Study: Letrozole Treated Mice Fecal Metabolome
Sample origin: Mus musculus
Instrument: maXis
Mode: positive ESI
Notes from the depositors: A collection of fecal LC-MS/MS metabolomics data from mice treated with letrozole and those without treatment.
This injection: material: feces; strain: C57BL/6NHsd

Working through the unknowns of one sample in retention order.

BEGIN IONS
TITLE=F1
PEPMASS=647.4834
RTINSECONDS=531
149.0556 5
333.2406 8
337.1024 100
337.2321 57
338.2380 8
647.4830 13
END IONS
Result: Ion formula probably C37H68NaO7+. Another ion of the same compound would help confirm this.

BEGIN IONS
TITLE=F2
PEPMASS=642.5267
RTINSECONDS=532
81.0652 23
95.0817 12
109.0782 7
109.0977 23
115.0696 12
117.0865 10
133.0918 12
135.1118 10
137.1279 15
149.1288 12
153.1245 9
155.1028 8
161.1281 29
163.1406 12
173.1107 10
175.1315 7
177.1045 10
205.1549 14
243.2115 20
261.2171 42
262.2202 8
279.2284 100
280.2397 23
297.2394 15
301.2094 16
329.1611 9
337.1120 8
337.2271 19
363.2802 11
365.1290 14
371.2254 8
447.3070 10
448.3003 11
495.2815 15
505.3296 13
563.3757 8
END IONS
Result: Ion formula probably C37H72NO7+. This scan alone may not settle the call. Much of the strong signal is not assigned to this ion.

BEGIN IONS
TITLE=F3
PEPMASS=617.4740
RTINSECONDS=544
117.0853 4
139.1076 6 C7H16NaO+
155.1183 7
157.0964 4
157.1188 4
175.1312 9 C9H19O3+
221.1202 7
241.2079 5
242.8830 5
275.1220 4 C14H20NaO4+
293.1973 5
305.1377 4
319.1709 6
319.2199 100 C18H32NaO3+
320.2240 15
321.2386 62
322.2357 17
324.1357 5
337.0976 16
338.1096 4
341.2408 5 C21H34NaO2+
350.2086 5
352.7092 5
365.1458 6
367.1987 5
433.2617 6
459.2895 5
502.3332 6
531.9883 5
562.4058 4
563.3889 7
571.3806 9
596.4155 4
615.3631 6
615.5018 5
617.4666 26 C36H66NaO6+ (precursor)
END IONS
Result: Ion C36H66NaO6+, likely [M+Na]+ of C36H66O6; structure open. This scan alone may not settle the call. (p = 0.72)

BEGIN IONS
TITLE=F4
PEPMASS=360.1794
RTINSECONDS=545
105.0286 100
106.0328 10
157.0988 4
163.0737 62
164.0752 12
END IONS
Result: Ion formula probably C20H26NO5+. This spectrum alone may not be enough to confirm it. Much of the strong signal is not assigned to this ion.

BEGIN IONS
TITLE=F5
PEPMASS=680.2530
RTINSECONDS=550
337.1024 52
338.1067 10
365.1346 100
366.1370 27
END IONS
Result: Tentative formulas, best first: C32H42NO15+, score 0.29. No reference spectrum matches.

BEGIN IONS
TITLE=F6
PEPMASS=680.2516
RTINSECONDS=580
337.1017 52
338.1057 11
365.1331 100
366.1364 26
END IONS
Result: Tentative formulas, best first: C32H42NO15+, score 0.23. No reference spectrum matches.

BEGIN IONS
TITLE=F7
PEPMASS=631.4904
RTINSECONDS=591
87.0393 4
135.1089 4
177.1063 5
184.8801 6
190.0416 5
260.0294 5
321.2396 39 C20H33O3+
321.3340 5
322.2403 11
323.1936 5
333.2388 100 C21H33O3+
334.2409 26
337.0984 16
344.7240 6
346.2125 8
347.1768 4
389.2775 5
395.2579 5
395.9306 4
445.2787 5
468.7962 5
475.2766 5
497.3154 5
513.3007 6
571.3610 5
575.3178 4
575.3472 8
576.3338 5
577.3701 5
617.6555 6
621.4429 4
629.0716 4
629.4160 40
629.4719 4
629.7595 17
631.4852 26 C39H67O6+ (precursor)
END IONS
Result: Ion formula probably C39H67O6+. (p = 0.57)

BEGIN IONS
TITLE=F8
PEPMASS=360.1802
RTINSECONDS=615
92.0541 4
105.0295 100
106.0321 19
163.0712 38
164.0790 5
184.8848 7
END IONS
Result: Ion formula probably C20H26NO5+. This spectrum alone may not be enough to confirm it. Much of the strong signal is not assigned to this ion.

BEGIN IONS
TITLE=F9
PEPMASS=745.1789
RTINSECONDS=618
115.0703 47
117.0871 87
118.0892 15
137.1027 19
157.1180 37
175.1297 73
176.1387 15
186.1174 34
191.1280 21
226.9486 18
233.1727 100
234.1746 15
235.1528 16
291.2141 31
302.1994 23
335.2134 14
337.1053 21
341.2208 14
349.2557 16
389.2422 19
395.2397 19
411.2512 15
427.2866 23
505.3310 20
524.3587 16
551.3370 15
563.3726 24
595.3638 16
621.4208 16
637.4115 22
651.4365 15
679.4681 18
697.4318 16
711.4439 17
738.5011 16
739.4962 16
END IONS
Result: Formula: undetermined. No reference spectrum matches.

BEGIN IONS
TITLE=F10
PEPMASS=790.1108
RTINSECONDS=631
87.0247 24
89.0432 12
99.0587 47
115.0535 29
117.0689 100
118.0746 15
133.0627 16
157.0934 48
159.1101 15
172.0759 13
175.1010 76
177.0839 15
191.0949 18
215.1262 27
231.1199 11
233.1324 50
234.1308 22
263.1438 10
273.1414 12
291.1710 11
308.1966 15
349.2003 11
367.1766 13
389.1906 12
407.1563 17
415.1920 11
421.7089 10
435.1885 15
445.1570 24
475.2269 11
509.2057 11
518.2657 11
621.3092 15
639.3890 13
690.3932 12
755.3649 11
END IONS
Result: By mass alone: 117.0689 C9H9+, 115.0535 C9H7+. Formula: undetermined. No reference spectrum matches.

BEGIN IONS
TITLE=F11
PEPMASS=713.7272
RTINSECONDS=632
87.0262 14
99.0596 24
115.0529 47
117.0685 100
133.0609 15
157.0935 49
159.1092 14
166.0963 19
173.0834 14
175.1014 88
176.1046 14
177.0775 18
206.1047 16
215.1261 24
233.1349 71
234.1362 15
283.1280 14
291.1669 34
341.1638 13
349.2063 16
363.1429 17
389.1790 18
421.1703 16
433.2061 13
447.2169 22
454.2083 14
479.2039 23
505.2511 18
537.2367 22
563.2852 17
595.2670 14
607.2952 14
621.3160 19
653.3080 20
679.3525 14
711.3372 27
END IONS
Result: By mass alone: 117.0685 C9H9+, 115.0529 C9H7+. Formula: undetermined. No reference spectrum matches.

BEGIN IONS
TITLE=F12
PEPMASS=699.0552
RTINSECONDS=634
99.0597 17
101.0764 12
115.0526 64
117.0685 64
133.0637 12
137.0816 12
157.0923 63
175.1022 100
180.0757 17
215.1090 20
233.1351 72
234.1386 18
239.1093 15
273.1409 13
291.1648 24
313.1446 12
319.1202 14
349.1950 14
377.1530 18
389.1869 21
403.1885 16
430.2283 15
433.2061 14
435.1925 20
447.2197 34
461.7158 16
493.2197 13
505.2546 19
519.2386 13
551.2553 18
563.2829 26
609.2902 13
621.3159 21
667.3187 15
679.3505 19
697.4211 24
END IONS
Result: By mass alone: 117.0685 C9H9+, 115.0526 C9H7+. Formula: undetermined. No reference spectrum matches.

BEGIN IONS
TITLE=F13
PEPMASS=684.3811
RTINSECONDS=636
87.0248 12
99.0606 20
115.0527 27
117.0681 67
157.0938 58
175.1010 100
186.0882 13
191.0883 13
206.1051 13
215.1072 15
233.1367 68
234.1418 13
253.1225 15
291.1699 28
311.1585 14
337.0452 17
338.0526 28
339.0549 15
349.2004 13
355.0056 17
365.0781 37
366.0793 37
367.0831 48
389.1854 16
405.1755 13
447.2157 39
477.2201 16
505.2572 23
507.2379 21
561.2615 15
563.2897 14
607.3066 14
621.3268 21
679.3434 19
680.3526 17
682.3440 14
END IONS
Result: By mass alone: 117.0681 C9H9+, 115.0527 C9H7+. Formula: undetermined. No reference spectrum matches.

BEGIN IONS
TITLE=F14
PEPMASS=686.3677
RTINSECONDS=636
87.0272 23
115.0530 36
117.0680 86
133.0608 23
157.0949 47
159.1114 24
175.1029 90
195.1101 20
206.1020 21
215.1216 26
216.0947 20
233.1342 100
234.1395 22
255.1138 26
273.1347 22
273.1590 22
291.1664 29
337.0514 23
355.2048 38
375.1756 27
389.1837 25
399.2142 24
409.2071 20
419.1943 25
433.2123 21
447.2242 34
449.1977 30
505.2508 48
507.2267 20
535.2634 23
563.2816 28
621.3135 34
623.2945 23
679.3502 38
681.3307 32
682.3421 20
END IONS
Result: By mass alone: 117.0680 C9H9+, 115.0530 C9H7+. Formula: undetermined. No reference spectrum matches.

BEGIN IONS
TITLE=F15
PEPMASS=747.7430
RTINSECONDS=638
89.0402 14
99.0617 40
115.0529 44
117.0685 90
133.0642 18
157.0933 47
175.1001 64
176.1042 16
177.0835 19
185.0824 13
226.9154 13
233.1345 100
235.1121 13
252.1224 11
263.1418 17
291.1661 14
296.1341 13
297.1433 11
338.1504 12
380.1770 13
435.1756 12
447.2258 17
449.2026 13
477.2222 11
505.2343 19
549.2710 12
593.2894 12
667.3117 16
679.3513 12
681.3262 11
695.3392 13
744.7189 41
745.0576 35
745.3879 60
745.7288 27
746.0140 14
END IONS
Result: By mass alone: 117.0685 C9H9+, 115.0529 C9H7+. Formula: undetermined. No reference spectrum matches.

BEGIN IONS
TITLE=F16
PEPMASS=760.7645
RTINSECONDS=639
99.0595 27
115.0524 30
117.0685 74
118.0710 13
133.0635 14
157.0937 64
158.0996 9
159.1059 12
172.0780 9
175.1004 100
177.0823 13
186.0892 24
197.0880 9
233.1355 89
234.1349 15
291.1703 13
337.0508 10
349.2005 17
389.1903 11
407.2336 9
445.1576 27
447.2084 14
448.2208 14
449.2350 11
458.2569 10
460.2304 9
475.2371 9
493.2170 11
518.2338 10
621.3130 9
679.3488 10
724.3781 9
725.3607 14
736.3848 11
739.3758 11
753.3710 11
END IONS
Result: By mass alone: 117.0685 C9H9+, 115.0524 C9H7+. Formula: undetermined. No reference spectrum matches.
